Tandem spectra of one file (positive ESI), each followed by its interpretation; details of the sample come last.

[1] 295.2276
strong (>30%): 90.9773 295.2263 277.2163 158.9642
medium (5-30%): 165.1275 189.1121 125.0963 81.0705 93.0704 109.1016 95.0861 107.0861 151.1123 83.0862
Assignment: Likely formula C18H30O3 ([M+H]+, ion C18H31O3+). Observed at 434 s.
Peaks: 295.2263 = C18H31O3+ (precursor); 277.2163 = C18H29O2+ (loss of H2O); 165.1275 = C11H17O+ (loss of C7H14O2); 151.1123 = C10H15O+ (loss of C8H16O2); 125.0963 = C8H13O+ (loss of C10H18O2); 109.1016 = C8H13+ (loss of C10H18O3); 107.0861 = C8H11+ (loss of C10H20O3); 95.0861 = C7H11+; 93.0704 = C7H9+; 83.0862 = C6H11+; 81.0705 = C6H9+

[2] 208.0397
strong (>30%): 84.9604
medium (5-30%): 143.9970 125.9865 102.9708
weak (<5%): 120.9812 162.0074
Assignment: Reads as calcium adduct ion (CaC7H10N3O2+). Observed at 467 s.

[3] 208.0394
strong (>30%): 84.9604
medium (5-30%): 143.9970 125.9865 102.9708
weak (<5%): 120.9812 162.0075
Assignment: Reads as calcium adduct ion (CaC7H10N3O2+). Observed at 479 s.

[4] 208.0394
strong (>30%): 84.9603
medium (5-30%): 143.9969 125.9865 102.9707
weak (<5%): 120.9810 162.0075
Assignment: Reads as calcium adduct ion (CaC7H10N3O2+). Observed at 485 s.

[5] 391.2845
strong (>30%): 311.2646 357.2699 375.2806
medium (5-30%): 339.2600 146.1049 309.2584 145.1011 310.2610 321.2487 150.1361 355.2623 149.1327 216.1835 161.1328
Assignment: The ion is C24H39O4+. This scan alone may not settle the call. Some main peaks are unassigned, so the spectrum may be mixed. Observed at 505 s.

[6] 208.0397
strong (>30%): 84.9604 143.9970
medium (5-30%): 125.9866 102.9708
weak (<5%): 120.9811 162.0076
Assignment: Reads as calcium adduct ion (CaC7H10N3O2+). Observed at 506 s.

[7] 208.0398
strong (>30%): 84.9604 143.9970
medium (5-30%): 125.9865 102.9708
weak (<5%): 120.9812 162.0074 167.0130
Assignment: Reads as calcium adduct ion (CaC7H10N3O2+). Observed at 511 s.

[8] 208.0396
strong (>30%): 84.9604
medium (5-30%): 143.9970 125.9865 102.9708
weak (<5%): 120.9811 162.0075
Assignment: Reads as calcium adduct ion (CaC7H10N3O2+). Observed at 517 s.

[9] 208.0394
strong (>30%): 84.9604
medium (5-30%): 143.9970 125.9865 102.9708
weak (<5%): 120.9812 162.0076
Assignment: Reads as calcium adduct ion (CaC7H10N3O2+). Observed at 529 s.

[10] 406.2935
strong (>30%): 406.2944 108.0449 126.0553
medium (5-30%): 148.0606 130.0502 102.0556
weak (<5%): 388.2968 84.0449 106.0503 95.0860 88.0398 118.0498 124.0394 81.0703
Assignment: Likely formula C24H39NO4 ([M+H]+, ion C24H40NO4+). Observed at 533 s.
Peaks: 406.2944 = C24H40NO4+ (precursor); 148.0606 = C5H10NO4+; 130.0502 = C5H8NO3+; 126.0553 = C6H8NO2+; 124.0394 = C6H6NO2+; 118.0498 = C4H8NO3+; 108.0449 = C6H6NO+; 106.0503 = C3H8NO3+; 102.0556 = C4H8NO2+; 95.0860 = C7H11+; 88.0398 = C3H6NO2+; 84.0449 = C4H6NO+

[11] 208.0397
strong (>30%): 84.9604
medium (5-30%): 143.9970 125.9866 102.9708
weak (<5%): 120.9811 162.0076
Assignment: Reads as calcium adduct ion (CaC7H10N3O2+). Observed at 542 s.

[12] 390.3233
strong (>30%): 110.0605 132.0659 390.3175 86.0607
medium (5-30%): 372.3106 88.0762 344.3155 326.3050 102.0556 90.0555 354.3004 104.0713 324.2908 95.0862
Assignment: Tentative formulas, best first: C21H44NO5+, score 0.84. Top candidate: [M+H]+ of C21H43NO5. Under C21H44NO5+: main product ions: 372.3106 C21H42NO4+, 354.3004 C21H40NO3+, 344.3155 C20H42NO3+, 326.3050 C20H40NO2+, 324.2908 C20H38NO2+, 132.0659 C5H10NO3+, 110.0605 C6H8NO+, 104.0713 C4H10NO2+, 102.0556 C4H8NO2+, 95.0862 C7H11+, 90.0555 C3H8NO2+, 88.0762 C4H10NO+, 86.0607 C4H8NO+. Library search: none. Observed at 544 s.

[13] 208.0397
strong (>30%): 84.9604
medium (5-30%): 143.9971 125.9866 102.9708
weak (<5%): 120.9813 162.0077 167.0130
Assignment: Reads as calcium adduct ion (CaC7H10N3O2+). Observed at 549 s.

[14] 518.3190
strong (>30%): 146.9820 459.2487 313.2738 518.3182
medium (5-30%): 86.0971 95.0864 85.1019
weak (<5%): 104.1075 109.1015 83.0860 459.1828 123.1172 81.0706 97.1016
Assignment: A weak lead: LPC 16:0, C24H50NO7P, [M+Na]+. Observed at 559 s.
Peaks: 518.3182 = C24H50NNaO7P+ (precursor); 459.2487 = C21H41NaO7P+ (loss of C3H9N); 313.2738 = C19H37O3+; 146.9820 = C2H5NaO4P+; 109.1015 = C8H13+; 104.1075 = C5H14NO+; 95.0864 = C7H11+; 86.0971 = C5H12N+; 85.1019 = C6H13+

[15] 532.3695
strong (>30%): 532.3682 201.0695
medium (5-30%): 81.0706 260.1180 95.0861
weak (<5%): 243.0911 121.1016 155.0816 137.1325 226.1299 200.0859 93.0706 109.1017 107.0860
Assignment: Likely formula C29H49N5O2S ([M+H]+, ion C29H50N5O2S+). Observed at 560 s.
Ranked candidates for C29H49N5O2S [M+H]+: CC(C)=CCCC(C)=CCCC(C)=CCCC(C)=CCSCC1NC(=O)C(CCCN=C(N)N)NC1=O (in silico) 0.10; none of these 0.90
Peaks: 532.3682 = C29H50N5O2S+ (precursor); 243.0911 = C9H15N4O2S+; 226.1299 = C9H16N5O2+; 200.0859 = C8H14N3OS+; 155.0816 = C7H11N2O2+; 137.1325 = C10H17+; 121.1016 = C9H13+; 109.1017 = C8H13+; 107.0860 = C8H11+; 95.0861 = C7H11+; 93.0706 = C7H9+; 81.0706 = C6H9+

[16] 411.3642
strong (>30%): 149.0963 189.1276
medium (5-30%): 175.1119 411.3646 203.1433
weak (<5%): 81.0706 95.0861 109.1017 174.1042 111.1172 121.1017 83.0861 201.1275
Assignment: Tentatively CC(C)=CCCC(C)CCCC(C)=CCCC1(C)CCc2cc(C)c(C)c(C)c2O1 or a related isomer (C29H46O, [M+H]+). Class: Prenol lipids. Observed at 561 s.
Ranked candidates: CC(C)=CCCC(C)CCCC(C)=CCCC1(C)CCc2cc(C)c(C)c(C)c2O1 as [M+H]+ 0.09; CC(C)=CCCC(C)CCCC(C)CCCC1(C)CCc2c(C)c(O)c(C)c(C)c2O1 as [M+H-H2O]+ 0.06; CC(C)=CCCC(C)CCCC(C)=CCCC1(C)CCc2c(C)cc(C)c(C)c2O1 as [M+H]+ (in silico) 0.03; none of these 0.82
Peaks: 411.3646 = C29H47O+ (precursor); 203.1433 = C14H19O+; 189.1276 = C13H17O+; 175.1119 = C12H15O+; 149.0963 = C10H13O+

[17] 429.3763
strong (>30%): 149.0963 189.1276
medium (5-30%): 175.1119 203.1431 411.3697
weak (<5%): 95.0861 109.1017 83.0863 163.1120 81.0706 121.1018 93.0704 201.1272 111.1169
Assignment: Small ions: 149.0963 C10H13O+. Tentative formulas, best first: C26H53O2S+, score 0.73. Top candidate: [M+H]+ of C26H52O2S. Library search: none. Observed at 563 s.

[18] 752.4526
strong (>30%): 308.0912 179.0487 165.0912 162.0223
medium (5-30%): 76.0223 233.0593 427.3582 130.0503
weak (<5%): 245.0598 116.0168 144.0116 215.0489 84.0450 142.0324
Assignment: Likely formula C39H65N3O9S ([M+H]+, ion C39H66N3O9S+). Observed at 566 s.
Peaks: 427.3582 = C29H47O2+; 165.0912 = C10H13O2+; 162.0223 = C5H8NO3S+; 144.0116 = C5H6NO2S+; 130.0503 = C5H8NO3+; 116.0168 = C4H6NOS+; 76.0223 = C2H6NS+

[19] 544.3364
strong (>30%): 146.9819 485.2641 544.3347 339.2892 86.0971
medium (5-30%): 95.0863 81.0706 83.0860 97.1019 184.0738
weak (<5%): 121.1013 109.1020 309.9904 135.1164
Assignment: Probably LPC 18:1, C26H52NO7P, as [M+Na]+. Observed at 567 s.
Peaks: 544.3347 = C26H52NNaO7P+ (precursor); 485.2641 = C23H43NaO7P+ (loss of C3H9N); 339.2892 = C21H39O3+; 146.9819 = C2H5NaO4P+; 121.1013 = C9H13+; 109.1020 = C8H13+; 97.1019 = C7H13+; 95.0863 = C7H11+; 86.0971 = C5H12N+; 83.0860 = C6H11+; 81.0706 = C6H9+

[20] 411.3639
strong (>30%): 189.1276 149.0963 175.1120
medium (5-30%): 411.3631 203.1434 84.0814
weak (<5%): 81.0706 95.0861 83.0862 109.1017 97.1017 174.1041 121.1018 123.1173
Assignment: Tentatively CC(C)=CCCC(C)CCCC(C)=CCCC1(C)CCc2cc(C)c(C)c(C)c2O1 or a related isomer (C29H46O, [M+H]+). Class: Prenol lipids. Observed at 571 s.
Ranked candidates: CC(C)=CCCC(C)CCCC(C)=CCCC1(C)CCc2cc(C)c(C)c(C)c2O1 as [M+H]+ 0.09; CC(C)=CCCC(C)CCCC(C)CCCC1(C)CCc2c(C)c(O)c(C)c(C)c2O1 as [M+H-H2O]+ 0.06; CC(C)=CCCC(C)CCCC(C)=CCCC1(C)CCc2c(C)cc(C)c(C)c2O1 as [M+H]+ (in silico) 0.03; none of these 0.82
Peaks: 411.3631 = C29H47O+ (precursor); 203.1434 = C14H19O+; 189.1276 = C13H17O+; 175.1120 = C12H15O+; 149.0963 = C10H13O+; 95.0861 = C7H11+; 83.0862 = C6H11+; 81.0706 = C6H9+

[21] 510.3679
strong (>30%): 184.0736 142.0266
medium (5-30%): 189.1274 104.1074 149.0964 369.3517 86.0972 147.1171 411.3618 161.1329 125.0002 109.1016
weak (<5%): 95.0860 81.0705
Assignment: Small ions: 161.1329 C12H17+, 149.0964 C10H13O+, 147.1171 C11H15+, 109.1016 C8H13+, 104.1074 C5H14NO+, 86.0972 C5H12N+. Commonly read as 104.1074 (choline), though other structures fit. No formula scored well. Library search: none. Observed at 573 s.

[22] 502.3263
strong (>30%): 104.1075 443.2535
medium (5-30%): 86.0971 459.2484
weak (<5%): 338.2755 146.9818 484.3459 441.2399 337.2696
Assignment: Likely formula C24H50NO6P ([M+Na]+, ion C24H50NNaO6P+). Observed at 573 s.
Peaks: 443.2535 = C21H41NaO6P+ (loss of C3H9N); 104.1075 = C5H14NO+; 86.0971 = C5H12N+

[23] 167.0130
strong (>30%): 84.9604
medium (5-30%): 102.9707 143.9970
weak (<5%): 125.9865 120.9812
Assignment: Likely inorganic or metal-containing ion. Observed at 584 s.

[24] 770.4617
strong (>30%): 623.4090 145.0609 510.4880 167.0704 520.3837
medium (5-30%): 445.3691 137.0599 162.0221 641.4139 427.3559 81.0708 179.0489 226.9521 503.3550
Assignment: Small ions: 145.0609 C5H9N2O3+. No formula scored well. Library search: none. Observed at 585 s.

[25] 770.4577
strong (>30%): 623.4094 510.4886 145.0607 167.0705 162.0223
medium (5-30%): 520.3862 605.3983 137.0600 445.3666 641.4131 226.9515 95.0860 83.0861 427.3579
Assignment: Small ions: 145.0607 C5H9N2O3+, 95.0860 C7H11+, 83.0861 C6H11+. No formula scored well. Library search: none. Observed at 586 s.

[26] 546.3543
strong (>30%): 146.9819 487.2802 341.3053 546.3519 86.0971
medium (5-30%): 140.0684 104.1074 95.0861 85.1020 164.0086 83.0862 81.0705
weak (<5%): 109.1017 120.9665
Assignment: Likely formula C26H54NO7P ([M+Na]+, ion C26H54NNaO7P+). Observed at 588 s.
Peaks: 546.3519 = C26H54NNaO7P+ (precursor); 487.2802 = C23H45NaO7P+ (loss of C3H9N); 341.3053 = C21H41O3+; 164.0086 = C2H8NNaO4P+; 146.9819 = C2H5NaO4P+; 140.0684 = C5H11NNaO2+; 109.1017 = C8H13+; 104.1074 = C5H14NO+; 95.0861 = C7H11+; 86.0971 = C5H12N+; 85.1020 = C6H13+; 83.0862 = C6H11+; 81.0705 = C6H9+

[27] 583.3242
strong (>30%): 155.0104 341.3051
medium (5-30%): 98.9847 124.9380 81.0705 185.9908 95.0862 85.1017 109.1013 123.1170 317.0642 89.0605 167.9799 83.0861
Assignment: Probably LPI 18:0, C27H53O12P, as [M+H-H2O]+. Observed at 593 s.
Peaks: 341.3051 = C21H41O3+; 317.0642 = C9H18O10P+; 155.0104 = C3H8O5P+; 123.1170 = C9H15+; 109.1013 = C8H13+; 98.9847 = H4O4P+; 95.0862 = C7H11+; 89.0605 = C4H9O2+; 85.1017 = C6H13+; 83.0861 = C6H11+; 81.0705 = C6H9+

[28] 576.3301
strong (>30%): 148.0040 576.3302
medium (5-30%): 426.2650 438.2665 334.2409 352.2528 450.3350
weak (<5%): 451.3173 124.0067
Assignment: Likely formula C30H51NO6S ([M+Na]+, ion C30H51NNaO6S+). Observed at 593 s.
Ranked candidates for C30H51NO6S [M+Na]+: Cc1c(O)cc2c(c1C)OC(C)(CCCC(C)CCCC(C)CCCC(C)C(=O)NCCS(=O)(=O)O)CC2 (in silico) 0.20; none of these 0.80
Peaks: 576.3302 = C30H51NNaO6S+ (precursor); 450.3350 = C28H45NNaO2+ (loss of C2H6O4S); 426.2650 = C21H41NNaO4S+ (loss of C9H10O2); 352.2528 = C17H38NO4S+; 334.2409 = C17H36NO3S+

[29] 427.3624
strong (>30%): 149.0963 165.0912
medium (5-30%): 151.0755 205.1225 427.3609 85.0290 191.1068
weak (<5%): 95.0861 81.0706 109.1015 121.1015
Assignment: Small ions: 149.0963 C10H13O+, 85.0290 C4H5O2+. No formula scored well. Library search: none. Observed at 595 s.

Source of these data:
Organism: Mus musculus
Acquired on: Q Exactive
Study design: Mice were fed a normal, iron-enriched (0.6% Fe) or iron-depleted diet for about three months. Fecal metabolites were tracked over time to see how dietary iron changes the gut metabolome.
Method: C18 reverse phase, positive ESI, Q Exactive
Extract: methanol-water (4:1)
Treatment: iron-deficient diet
Material: feces
Health: healthy
Time: day 75
Study: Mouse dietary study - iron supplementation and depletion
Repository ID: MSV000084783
